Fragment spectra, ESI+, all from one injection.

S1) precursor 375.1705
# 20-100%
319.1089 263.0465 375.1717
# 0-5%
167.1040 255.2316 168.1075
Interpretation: Losses from the precursor: C4H8 to 319.1089. Tentative formulas, best first: C21H28O4P+ (score 0.43, explains 78%). Elutes at 15.0 min.

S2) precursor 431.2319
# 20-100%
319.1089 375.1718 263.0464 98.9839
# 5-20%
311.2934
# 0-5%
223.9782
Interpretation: Losses from the precursor: C4H8 to 375.1718. Tentative formulas, best first: C25H36O4P+ (score 0.43, explains 81%). Elutes at 15.2 min.

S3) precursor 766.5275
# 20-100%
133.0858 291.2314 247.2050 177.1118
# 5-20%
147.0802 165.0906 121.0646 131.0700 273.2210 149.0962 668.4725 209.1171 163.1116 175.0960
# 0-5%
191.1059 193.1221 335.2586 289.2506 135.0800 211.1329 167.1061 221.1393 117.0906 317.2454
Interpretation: Tentatively CCCCCCCCCc1ccc(OCCOCCOCCOCCOCCOCCOCCOCCOCCOCCOCCOCCO)cc1 or a related isomer (C39H72O13, [M+NH4]+). Class: Phenol ethers. Estimated probability 0.53. Elutes at 15.2 min.
Candidates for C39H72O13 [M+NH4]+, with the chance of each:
- CCCCCCCCCc1ccc(OCCOCCOCCOCCOCCOCCOCCOCCOCCOCCOCCOCCO)cc1 (36%)
- CCC(C)CCC(CC)c1ccc(OCCOCCOCCOCCOCCOCCOCCOCCOCCOCCOCCOCCO)cc1 (4%)
- CCCCCCC(C)(C)c1ccc(OCCOCCOCCOCCOCCOCCOCCOCCOCCOCCOCCOCCO)cc1 (3%)
- something else (57%)
Peak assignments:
- 121.0646 = C8H9O+
- 131.0700 = C6H11O3+
- 133.0858 = C6H13O3+
- 147.0802 = C10H11O+
- 149.0962 = C10H13O+
- 163.1116 = C11H15O+
- 165.0906 = C10H13O2+
- 175.0960 = C8H15O4+
- 177.1118 = C8H17O4+
- 191.1059 = C12H15O2+
- 209.1171 = C12H17O3+
- 247.2050 = C17H27O+
- 273.2210 = C19H29O+
- 291.2314 = C19H31O2+
- 668.4725 = C37H66NO9+ (C2H10O4 lost)

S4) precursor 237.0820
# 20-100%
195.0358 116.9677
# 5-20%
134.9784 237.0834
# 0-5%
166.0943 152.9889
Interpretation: Likely calcium adduct ion: CaC8H21O3S+. Estimated probability 0.93. Elutes at 15.2 min.

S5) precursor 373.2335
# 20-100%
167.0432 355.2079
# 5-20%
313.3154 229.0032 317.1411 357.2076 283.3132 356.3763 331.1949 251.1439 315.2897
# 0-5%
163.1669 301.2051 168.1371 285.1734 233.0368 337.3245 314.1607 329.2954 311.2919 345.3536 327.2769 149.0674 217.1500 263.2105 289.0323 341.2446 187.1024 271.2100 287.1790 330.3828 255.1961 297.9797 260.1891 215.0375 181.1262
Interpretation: Ion formula probably C21H34NaO4+. A better scan would help confirm this. Some main peaks are unassigned, so the spectrum may be mixed. Elutes at 15.3 min.

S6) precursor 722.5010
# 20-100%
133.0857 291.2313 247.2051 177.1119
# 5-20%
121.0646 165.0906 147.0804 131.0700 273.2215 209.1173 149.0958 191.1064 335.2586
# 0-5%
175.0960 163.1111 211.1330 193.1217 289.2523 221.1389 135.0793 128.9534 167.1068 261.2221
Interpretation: Tentatively CCCCCCCCCc1ccc(OCCOCCOCCOCCOCCOCCOCCOCCOCCOCCOCCO)cc1 or a related isomer (C37H68O12, [M+NH4]+). Estimated probability 0.53. Elutes at 15.3 min.
Candidates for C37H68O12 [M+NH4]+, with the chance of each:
- CCCCCCCCCc1ccc(OCCOCCOCCOCCOCCOCCOCCOCCOCCOCCOCCO)cc1 (39%)
- CCCCCCC(C)(C)c1ccc(OCCOCCOCCOCCOCCOCCOCCOCCOCCOCCOCCO)cc1 (5%)
- CCC(C)CCC(CC)c1ccc(OCCOCCOCCOCCOCCOCCOCCOCCOCCOCCOCCO)cc1 (5%)
- CCCCCC(C)(CC)c1ccc(OCCOCCOCCOCCOCCOCCOCCOCCOCCOCCOCCO)cc1 (4%)
- something else (47%)
Peak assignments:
- 121.0646 = C8H9O+
- 131.0700 = C6H11O3+
- 133.0857 = C6H13O3+
- 147.0804 = C10H11O+
- 149.0958 = C10H13O+
- 163.1111 = C11H15O+
- 165.0906 = C10H13O2+
- 175.0960 = C8H15O4+
- 177.1119 = C8H17O4+
- 191.1064 = C12H15O2+
- 209.1173 = C12H17O3+
- 247.2051 = C17H27O+
- 273.2215 = C19H29O+
- 291.2313 = C19H31O2+
- 335.2586 = C21H35O3+

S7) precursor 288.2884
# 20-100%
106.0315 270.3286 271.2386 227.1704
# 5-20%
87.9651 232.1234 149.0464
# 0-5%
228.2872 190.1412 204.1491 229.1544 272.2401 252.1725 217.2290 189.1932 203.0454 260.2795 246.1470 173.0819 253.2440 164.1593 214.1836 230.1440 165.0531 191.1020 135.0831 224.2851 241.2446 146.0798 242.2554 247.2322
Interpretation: Ion formula probably C17H38NO2+. Some main peaks are unassigned, so the spectrum may be mixed. Elutes at 15.3 min.

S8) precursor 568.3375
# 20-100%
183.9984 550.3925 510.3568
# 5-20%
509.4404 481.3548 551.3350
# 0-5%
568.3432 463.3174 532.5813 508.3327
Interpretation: Ion formula probably C30H51NO7P+. A better scan would help confirm this. Elutes at 15.4 min.

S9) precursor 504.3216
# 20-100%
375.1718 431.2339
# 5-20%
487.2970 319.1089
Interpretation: Ion formula probably C29H47NO4P+. Estimated probability 0.59. Elutes at 15.4 min.
Candidates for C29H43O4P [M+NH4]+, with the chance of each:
- CC(C)(C)c1cc2c(c(C(C)(C)C)c1)OP(=O)(O)Oc1c(cc(C(C)(C)C)cc1C(C)(C)C)C2 (47%)
- something else (53%)
Peak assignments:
- 319.1089 = C17H20O4P+ (C12H27N lost)
- 375.1718 = C21H28O4P+ (C8H19N lost)
- 431.2339 = C25H36O4P+ (C4H11N lost)
- 487.2970 = C29H44O4P+ (NH3 lost)

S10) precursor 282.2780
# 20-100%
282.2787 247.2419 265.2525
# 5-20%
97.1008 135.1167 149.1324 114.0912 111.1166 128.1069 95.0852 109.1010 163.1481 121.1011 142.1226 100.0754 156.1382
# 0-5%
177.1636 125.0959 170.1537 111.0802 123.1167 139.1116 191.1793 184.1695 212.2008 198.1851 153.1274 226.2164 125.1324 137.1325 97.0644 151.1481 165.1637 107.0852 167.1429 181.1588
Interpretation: A weak lead: FA 18:1 amide, C18H35NO, [M+H]+. Estimated probability 0.61. Elutes at 15.4 min.
Peak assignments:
- 95.0852 = C7H11+ (C11H25NO lost)
- 97.0644 = C6H9O+ (C12H27N lost)
- 97.1008 = C7H13+ (C11H23NO lost)
- 100.0754 = C5H10NO+ (C13H26 lost)
- 107.0852 = C8H11+ (C10H25NO lost)
- 109.1010 = C8H13+ (C10H23NO lost)
- 111.0802 = C7H11O+ (C11H25N lost)
- 111.1166 = C8H15+ (C10H21NO lost)
- 114.0912 = C6H12NO+ (C12H24 lost)
- 121.1011 = C9H13+ (C9H23NO lost)
- 123.1167 = C9H15+ (C9H21NO lost)
- 125.0959 = C8H13O+ (C10H23N lost)
- 125.1324 = C9H17+ (C9H19NO lost)
- 128.1069 = C7H14NO+ (C11H22 lost)
- 135.1167 = C10H15+ (C8H21NO lost)
- 137.1325 = C10H17+ (C8H19NO lost)
- 139.1116 = C9H15O+ (C9H21N lost)
- 142.1226 = C8H16NO+ (C10H20 lost)
- 149.1324 = C11H17+ (C7H19NO lost)
- 151.1481 = C11H19+ (C7H17NO lost)
- 153.1274 = C10H17O+ (C8H19N lost)
- 156.1382 = C9H18NO+ (C9H18 lost)
- 165.1637 = C12H21+ (C6H15NO lost)
- 167.1429 = C11H19O+ (C7H17N lost)
- 170.1537 = C10H20NO+ (C8H16 lost)
- 181.1588 = C12H21O+ (C6H15N lost)
- 184.1695 = C11H22NO+ (C7H14 lost)
- 198.1851 = C12H24NO+ (C6H12 lost)
- 212.2008 = C13H26NO+ (C5H10 lost)
- 226.2164 = C14H28NO+ (C4H8 lost)
- 247.2419 = C18H31+ (H2O + NH3 lost)
- 265.2525 = C18H33O+ (NH3 lost)
- 282.2787 = C18H36NO+ precursor

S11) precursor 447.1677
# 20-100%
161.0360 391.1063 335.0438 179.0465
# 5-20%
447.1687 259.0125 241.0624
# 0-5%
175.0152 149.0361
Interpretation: Losses from the precursor: C4H8 to 391.1063. Tentative formulas, best first: C20H33O7P2+ (score 0.41, explains 100%). Elutes at 15.4 min.

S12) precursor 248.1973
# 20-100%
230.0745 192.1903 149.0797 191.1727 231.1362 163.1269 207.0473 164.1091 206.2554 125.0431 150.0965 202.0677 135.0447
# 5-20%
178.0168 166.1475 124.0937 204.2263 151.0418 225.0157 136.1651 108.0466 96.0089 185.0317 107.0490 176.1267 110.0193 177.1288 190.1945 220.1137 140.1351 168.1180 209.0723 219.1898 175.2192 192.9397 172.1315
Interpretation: The ion is C14H27NNaO+. This ion alone may not settle the call. Some main peaks are unassigned, so the spectrum may be mixed. Elutes at 15.5 min.

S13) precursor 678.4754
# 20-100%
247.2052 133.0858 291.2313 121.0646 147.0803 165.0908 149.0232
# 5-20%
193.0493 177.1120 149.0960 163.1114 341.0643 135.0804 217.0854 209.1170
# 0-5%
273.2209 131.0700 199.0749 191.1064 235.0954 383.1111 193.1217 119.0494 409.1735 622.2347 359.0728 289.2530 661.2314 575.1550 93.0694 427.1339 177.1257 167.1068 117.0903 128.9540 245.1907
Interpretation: Likely formula C35H64O11 ([M+NH4]+, ion C35H68NO11+). Estimated probability 0.81. Elutes at 15.6 min.
Candidates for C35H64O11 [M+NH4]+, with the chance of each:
- CCCCCCCCCc1ccc(OCCOCCOCCOCCOCCOCCOCCOCCOCCOCCO)cc1 (44%)
- something else (56%)
Peak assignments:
- 121.0646 = C8H9O+
- 131.0700 = C6H11O3+
- 133.0858 = C6H13O3+
- 135.0804 = C9H11O+
- 147.0803 = C10H11O+
- 149.0232 = C8H5O3+
- 149.0960 = C10H13O+
- 163.1114 = C11H15O+
- 165.0908 = C10H13O2+
- 177.1120 = C8H17O4+
- 193.0493 = C10H9O4+
- 199.0749 = C13H11O2+
- 209.1170 = C12H17O3+
- 217.0854 = C13H13O3+
- 247.2052 = C17H27O+
- 273.2209 = C19H29O+
- 291.2313 = C19H31O2+

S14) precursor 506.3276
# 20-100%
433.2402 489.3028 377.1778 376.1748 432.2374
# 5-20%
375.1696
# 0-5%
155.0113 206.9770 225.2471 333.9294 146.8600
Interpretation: Losses from the precursor: NH3 to 489.3028. Tentative formulas, best first: C29H48NO4S+ (score 0.49, explains 51%); C23H49NNaO9+ (score 0.09, explains 55%). Elutes at 15.6 min.

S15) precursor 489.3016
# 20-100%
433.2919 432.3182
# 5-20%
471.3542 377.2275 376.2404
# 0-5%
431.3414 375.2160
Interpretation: Ion formula probably C29H44O4P+. What was isolated is the M+2 isotope of that ion. Elutes at 15.7 min.

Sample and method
Sample origin: Homo sapiens
MS platform: LTQ Orbitrap Velos
Time: 18 hours
Treatment: MERS-CoV delta16 mutant infection
Material: Calu-3 2B4 cells
Method: lipidomics, positive mode
Dataset: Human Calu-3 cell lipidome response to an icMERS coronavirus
